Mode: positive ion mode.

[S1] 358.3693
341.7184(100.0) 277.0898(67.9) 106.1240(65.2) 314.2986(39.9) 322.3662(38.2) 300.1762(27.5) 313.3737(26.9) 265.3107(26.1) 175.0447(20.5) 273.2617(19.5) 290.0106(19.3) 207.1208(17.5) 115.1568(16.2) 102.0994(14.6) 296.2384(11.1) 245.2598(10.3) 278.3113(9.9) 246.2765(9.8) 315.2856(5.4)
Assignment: Best ion formula, uncertain: C22H48NO2+. Eluted at 1922 s.

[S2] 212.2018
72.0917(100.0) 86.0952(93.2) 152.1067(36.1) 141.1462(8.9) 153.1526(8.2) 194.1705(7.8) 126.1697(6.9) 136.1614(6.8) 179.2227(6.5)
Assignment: Ion formula C13H26NO+; adduct and structure open. A better scan would help confirm this. Much of the strong signal is not assigned to this ion. Eluted at 1886 s.

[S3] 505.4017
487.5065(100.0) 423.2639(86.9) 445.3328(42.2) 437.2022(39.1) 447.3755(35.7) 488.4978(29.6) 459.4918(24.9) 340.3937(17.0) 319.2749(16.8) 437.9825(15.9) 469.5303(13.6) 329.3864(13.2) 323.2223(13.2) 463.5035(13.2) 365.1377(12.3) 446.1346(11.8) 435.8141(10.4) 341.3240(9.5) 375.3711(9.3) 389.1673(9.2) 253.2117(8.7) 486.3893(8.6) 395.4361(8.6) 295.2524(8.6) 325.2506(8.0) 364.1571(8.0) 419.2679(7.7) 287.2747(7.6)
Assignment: Best ion formula, uncertain: C30H53N2O4+. A better scan would help confirm this. Much of the strong signal is not assigned to this ion. Eluted at 1918 s.

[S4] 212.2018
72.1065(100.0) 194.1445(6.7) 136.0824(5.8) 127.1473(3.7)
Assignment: Best ion formula, uncertain: C13H26NO+. Much of the strong signal is not assigned to this ion. Eluted at 1914 s.

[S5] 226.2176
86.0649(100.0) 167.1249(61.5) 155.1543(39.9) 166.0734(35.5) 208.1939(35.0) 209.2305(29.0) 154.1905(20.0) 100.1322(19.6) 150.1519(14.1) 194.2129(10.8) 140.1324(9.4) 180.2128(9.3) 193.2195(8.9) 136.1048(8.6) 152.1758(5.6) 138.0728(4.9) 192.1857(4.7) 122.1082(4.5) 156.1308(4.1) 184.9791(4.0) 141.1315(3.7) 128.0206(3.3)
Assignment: Best ion formula, uncertain: C14H28NO+. A better scan would help confirm this. Much of the strong signal is not assigned to this ion. Eluted at 1926 s.

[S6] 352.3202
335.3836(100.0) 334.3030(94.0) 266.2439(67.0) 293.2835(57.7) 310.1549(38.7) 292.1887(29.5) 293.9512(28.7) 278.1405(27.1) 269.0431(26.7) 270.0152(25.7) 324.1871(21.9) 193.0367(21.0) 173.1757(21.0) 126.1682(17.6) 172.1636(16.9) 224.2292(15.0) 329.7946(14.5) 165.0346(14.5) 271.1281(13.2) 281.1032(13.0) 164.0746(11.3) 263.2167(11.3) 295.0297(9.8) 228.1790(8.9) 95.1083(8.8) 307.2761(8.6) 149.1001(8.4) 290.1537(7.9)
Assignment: Best ion formula, uncertain: C20H43NNaO2+. This ion alone may not settle the call. Much of the strong signal is not assigned to this ion. Eluted at 1953 s.

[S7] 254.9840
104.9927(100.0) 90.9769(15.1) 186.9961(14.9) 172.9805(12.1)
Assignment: Reads as salt cluster ion (C5H7O6Na4+). Confidence 0.97. Eluted at 1925 s.

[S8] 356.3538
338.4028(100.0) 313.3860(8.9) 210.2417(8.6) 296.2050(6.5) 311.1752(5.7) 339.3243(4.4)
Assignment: Ion formula C22H46NO2+; adduct and structure open. Much of the strong signal is not assigned to this ion. Eluted at 1931 s.

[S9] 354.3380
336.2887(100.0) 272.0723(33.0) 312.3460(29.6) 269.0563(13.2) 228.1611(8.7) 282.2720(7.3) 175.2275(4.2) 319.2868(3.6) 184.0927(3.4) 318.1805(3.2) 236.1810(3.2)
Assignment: Best ion formula, uncertain: C22H44NO2+. Much of the strong signal is not assigned to this ion. Eluted at 1915 s.

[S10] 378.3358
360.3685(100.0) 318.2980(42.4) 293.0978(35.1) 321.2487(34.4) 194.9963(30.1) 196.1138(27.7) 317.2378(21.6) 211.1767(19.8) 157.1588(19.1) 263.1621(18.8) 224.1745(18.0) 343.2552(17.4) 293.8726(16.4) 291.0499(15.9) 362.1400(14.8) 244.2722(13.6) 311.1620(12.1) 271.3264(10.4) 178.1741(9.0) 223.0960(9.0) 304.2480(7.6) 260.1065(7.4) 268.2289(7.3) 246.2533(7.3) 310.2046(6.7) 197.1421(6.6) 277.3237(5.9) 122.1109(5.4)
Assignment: Ion formula C22H45NNaO2+; adduct and structure open. This ion alone may not settle the call. Much of the strong signal is not assigned to this ion. Eluted at 1900 s.

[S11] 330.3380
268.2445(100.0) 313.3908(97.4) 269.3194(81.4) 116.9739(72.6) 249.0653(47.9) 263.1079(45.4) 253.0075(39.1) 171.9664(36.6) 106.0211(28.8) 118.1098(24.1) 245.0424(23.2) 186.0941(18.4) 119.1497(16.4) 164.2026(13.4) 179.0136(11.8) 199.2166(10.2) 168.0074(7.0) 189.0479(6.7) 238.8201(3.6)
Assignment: Best ion formula, uncertain: C20H44NO2+. Much of the strong signal is not assigned to this ion. Eluted at 1926 s.

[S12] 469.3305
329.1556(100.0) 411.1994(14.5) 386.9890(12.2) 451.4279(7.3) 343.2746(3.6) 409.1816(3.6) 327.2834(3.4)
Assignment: Ion formula C28H46NaO4+; adduct and structure open. A better scan would help confirm this. Much of the strong signal is not assigned to this ion. Eluted at 1913 s.

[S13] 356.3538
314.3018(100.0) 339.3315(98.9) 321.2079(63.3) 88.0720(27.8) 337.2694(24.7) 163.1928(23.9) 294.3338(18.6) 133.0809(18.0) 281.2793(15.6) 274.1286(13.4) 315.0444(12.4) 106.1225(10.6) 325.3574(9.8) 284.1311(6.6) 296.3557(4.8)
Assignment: Ion formula C22H46NO2+; adduct and structure open. Eluted at 1893 s.

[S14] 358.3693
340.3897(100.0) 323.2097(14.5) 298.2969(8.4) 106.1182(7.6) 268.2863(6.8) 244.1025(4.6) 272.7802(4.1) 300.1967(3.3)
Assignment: Ion formula C22H48NO2+; adduct and structure open. Much of the strong signal is not assigned to this ion. Eluted at 1950 s.

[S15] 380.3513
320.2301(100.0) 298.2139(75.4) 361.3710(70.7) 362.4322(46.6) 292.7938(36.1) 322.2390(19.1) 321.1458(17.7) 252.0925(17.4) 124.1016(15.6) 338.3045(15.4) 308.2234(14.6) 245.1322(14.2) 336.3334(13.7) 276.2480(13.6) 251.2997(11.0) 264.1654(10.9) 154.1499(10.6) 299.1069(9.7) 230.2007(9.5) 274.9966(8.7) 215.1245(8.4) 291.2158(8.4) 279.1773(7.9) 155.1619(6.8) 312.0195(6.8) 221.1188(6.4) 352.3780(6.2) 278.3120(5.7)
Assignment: Best ion formula, uncertain: C22H47NNaO2+. This ion alone may not settle the call. Much of the strong signal is not assigned to this ion. Eluted at 1913 s.

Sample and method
Organism or sample type: Homo sapiens
Acquired on: LTQ Orbitrap Velos
Preparation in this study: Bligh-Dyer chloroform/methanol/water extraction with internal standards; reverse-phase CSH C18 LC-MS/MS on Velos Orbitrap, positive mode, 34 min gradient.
Sample metadata: strain: HEK293T; time: 48 h; treatment: viral protein orf9c plasmid; material: cells
Project: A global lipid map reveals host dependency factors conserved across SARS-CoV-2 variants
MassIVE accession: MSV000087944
